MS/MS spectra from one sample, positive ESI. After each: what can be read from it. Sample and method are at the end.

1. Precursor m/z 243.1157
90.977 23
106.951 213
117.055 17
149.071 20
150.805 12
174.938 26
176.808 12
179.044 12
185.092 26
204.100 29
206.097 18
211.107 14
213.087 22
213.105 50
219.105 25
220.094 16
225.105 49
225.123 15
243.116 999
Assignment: Precursor loses H2O to 225.105, CH2O to 213.105. Formula: undetermined. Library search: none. Retention 0.6 min.

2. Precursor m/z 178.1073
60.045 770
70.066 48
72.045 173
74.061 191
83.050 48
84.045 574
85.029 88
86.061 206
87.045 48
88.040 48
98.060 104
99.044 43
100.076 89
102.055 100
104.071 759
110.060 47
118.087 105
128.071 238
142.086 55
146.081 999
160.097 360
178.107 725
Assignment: Precursor loses H2O to 160.097, CH4O to 146.081, C2H4O2 to 118.087. Low-mass fragments fit 160.097 C7H14NO3+, 146.081 C6H12NO3+, 118.087 C5H12NO2+, 104.071 C4H10NO2+, 102.055 C4H8NO2+, 100.076 C5H10NO+, 86.061 C4H8NO+, 74.061 C3H8NO+, 72.045 C3H6NO+. Formula: undetermined. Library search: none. Retention 0.7 min.

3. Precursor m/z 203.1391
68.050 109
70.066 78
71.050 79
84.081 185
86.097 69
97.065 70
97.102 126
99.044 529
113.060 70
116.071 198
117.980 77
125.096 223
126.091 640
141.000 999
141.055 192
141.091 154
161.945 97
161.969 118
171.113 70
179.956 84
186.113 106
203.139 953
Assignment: Composition C9H19N2O3+; not identified further. Retention 0.8 min.
Annotated peaks: 68.050 C4H6N+; 70.066 C4H8N+; 71.050 C4H7O+; 84.081 C5H10N+; 86.097 C5H12N+; 97.065 C6H9O+; 97.102 C7H13+; 99.044 C5H7O2+; 113.060 C6H9O2+ (C3H10N2O lost); 116.071 C5H10NO2+ (C4H9NO lost); 125.096 C8H13O+ (CH6N2O2 lost); 126.091 C7H12NO+ (C2H7NO2 lost); 141.091 C8H13O2+ (CH6N2O lost); 171.113 C8H15N2O2+ (CH4O lost); 186.113 C9H16NO3+ (NH3 lost); 203.139 C9H19N2O3+ (precursor)

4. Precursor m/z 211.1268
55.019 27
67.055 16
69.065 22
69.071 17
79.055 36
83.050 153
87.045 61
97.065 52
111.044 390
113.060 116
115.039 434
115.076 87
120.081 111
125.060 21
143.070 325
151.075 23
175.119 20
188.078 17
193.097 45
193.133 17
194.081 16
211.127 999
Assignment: Low-mass fragments fit 120.081 C8H10N+, 79.055 C6H7+. Formula: undetermined. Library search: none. Retention 0.8 min.

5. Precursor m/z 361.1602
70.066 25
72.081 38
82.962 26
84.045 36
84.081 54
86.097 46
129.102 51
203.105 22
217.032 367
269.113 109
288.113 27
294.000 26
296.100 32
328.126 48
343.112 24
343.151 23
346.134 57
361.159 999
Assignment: Composition C15H25N2O8+; not identified further. This scan alone may not settle the call. Retention 0.8 min.

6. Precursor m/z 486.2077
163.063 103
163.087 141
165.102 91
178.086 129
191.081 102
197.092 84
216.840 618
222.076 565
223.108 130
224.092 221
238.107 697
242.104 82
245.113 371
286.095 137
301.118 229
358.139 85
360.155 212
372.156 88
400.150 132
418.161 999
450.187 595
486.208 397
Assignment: Precursor loses 2 H2O to 450.187. Low-mass fragments fit 165.102 C9H13N2O+. Formula: undetermined. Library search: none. Retention 0.8 min.

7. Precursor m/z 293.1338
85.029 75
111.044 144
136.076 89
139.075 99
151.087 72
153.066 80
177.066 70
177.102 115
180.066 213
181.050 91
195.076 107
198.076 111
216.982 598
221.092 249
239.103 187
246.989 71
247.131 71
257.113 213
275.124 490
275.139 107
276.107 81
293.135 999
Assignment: Best ion formula, uncertain: C11H21N2O7+. Retention 0.8 min.
Annotated peaks: 85.029 C4H5O2+; 111.044 C6H7O2+; 136.076 C8H10NO+; 139.075 C8H11O2+; 151.087 C8H11N2O+; 153.066 C7H9N2O2+; 177.066 C9H9N2O2+; 177.102 C10H13N2O+; 180.066 C9H10NO3+; 181.050 C9H9O4+; 195.076 C9H11N2O3+ (C2H10O4 lost); 198.076 C9H12NO4+ (C2H9NO3 lost); 221.092 C11H13N2O3+ (H8O4 lost); 239.103 C11H15N2O4+ (3 H2O lost); 257.113 C11H17N2O5+ (2 H2O lost); 275.124 C11H19N2O6+ (H2O lost); 293.135 C11H21N2O7+ (precursor)
Chance of each structure for C11H20N2O7 [M+H]+: agropine, NC(=O)CCC1NCC(C(O)C(O)C(O)CO)OC1=O (19%); something else (81%)

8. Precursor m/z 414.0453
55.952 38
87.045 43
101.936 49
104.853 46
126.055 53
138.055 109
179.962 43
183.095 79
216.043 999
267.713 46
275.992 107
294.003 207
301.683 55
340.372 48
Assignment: Low-mass fragments fit 138.055 C7H8NO2+, 126.055 C6H8NO2+. Formula: undetermined. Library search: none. Retention 0.9 min.

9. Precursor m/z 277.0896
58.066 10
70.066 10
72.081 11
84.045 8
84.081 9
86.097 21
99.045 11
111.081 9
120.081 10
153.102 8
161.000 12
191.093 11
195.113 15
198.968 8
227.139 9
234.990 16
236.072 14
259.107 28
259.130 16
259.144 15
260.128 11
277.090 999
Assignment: Low-mass fragments fit 153.102 C8H13N2O+, 111.081 C7H11O+, 99.045 C5H7O2+, 86.097 C5H12N+, 84.081 C5H10N+, 84.045 C4H6NO+, 72.081 C4H10N+. Formula: undetermined. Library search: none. Retention 0.9 min.

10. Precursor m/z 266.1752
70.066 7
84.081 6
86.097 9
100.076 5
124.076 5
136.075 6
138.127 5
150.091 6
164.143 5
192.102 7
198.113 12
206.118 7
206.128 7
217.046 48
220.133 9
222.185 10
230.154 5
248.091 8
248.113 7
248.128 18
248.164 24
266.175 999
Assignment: Ion C15H24NO3+, likely [M+H]+ of C15H23NO3; structure open. Retention 1.0 min.
Annotated peaks: 70.066 C4H8N+; 84.081 C5H10N+; 86.097 C5H12N+; 100.076 C5H10NO+; 124.076 C7H10NO+; 136.075 C8H10NO+; 138.127 C9H16N+; 150.091 C9H12NO+; 164.143 C11H18N+; 192.102 C11H14NO2+ (C4H10O lost); 198.113 C10H16NO3+ (C5H8 lost); 206.118 C12H16NO2+ (C3H8O lost); 220.133 C13H18NO2+ (C2H6O lost); 222.185 C14H24NO+ (CO2 lost); 230.154 C15H20NO+ (2 H2O lost); 248.164 C15H22NO2+ (H2O lost); 266.175 C15H24NO3+ (precursor)

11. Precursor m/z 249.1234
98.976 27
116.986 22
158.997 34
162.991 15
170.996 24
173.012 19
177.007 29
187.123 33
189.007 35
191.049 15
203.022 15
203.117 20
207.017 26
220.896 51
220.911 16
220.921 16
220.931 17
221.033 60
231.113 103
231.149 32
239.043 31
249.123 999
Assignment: Best ion formula, uncertain: C13H17N2O3+. Retention 1.0 min.

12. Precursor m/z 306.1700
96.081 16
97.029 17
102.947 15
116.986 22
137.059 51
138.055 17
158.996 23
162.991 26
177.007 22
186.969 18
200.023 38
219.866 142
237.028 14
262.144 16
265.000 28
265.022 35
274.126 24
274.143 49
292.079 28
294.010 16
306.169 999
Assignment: Precursor loses CH4O to 274.143. Low-mass fragments fit 138.055 C7H8NO2+, 97.029 C5H5O2+, 96.081 C6H10N+. Formula: undetermined. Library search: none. Retention 1.0 min.

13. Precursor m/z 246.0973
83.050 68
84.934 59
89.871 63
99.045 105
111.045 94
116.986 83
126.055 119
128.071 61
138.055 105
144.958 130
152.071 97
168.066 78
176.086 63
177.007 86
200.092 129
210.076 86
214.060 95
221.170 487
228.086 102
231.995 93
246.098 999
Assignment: Best ion formula, uncertain: C10H16NO6+. Retention 1.0 min.

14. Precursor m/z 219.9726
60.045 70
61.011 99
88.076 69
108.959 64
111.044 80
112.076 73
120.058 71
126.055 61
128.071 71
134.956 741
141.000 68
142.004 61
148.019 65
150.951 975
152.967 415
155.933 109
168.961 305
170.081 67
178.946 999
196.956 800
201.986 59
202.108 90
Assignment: Likely inorganic or metal-containing ion. Retention 1.0 min.

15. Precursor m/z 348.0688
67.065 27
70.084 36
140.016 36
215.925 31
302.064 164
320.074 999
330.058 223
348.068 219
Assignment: Precursor loses H2O to 330.058, CO to 320.074, CH2O2 to 302.064. Formula candidates: C14H15NNaO8+ 0.35; C20H14NO3S+ 0.22; C11H19KNO9+ 0.19. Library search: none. Retention 1.1 min.

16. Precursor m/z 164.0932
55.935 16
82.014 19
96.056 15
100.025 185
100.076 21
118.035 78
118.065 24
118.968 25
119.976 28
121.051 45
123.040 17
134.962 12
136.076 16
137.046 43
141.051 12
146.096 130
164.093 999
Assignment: Composition C7H10N5+; not identified further. Retention 1.2 min.

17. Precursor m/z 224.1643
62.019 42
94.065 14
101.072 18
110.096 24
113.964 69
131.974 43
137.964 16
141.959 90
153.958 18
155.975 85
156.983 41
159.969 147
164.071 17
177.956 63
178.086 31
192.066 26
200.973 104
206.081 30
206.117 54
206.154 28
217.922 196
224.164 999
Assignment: Best ion formula, uncertain: C13H22NO2+. The call may need more than this one scan. Retention 1.3 min.

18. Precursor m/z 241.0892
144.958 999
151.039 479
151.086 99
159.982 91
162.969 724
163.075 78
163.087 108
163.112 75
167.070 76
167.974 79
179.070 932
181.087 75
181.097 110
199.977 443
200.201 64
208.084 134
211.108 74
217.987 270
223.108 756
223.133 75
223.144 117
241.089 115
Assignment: Low-mass fragments fit 163.112 C11H15O+. Formula: undetermined. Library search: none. Retention 1.3 min.

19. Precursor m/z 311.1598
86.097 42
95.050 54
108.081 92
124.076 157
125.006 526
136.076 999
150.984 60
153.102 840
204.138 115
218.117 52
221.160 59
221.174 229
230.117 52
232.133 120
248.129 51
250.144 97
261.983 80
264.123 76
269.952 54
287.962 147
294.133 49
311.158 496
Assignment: Low-mass fragments fit 153.102 C8H13N2O+, 136.076 C8H10NO+, 124.076 C7H10NO+, 108.081 C7H10N+, 95.050 C6H7O+. Formula: undetermined. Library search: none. Retention 1.4 min.

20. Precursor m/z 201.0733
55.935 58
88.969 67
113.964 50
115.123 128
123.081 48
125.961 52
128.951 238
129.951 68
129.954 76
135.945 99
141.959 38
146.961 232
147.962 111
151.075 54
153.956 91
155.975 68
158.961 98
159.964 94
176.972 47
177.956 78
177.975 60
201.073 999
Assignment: Likely inorganic or metal-containing ion. Retention 1.4 min.

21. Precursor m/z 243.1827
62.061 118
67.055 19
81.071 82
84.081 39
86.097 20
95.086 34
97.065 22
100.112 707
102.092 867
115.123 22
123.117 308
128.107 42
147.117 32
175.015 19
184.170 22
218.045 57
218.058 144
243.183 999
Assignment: Low-mass fragments fit 123.117 C9H15+, 102.092 C5H12NO+, 100.112 C6H14N+, 81.071 C6H9+. Formula: undetermined. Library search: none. Retention 1.5 min.

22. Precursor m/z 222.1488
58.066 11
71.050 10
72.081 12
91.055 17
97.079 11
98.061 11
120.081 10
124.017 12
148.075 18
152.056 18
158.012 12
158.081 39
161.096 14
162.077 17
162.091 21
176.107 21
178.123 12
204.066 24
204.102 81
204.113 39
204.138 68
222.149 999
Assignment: Best ion formula, uncertain: C13H20NO2+. Retention 1.6 min.

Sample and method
Organism listed for the study: Synechococcus and Environmental
Acquired on: Q-Exactive HF
Preparation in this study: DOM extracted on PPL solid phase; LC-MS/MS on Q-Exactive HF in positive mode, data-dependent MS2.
Method: Q-Exactive HF, positive mode, MS2
Project: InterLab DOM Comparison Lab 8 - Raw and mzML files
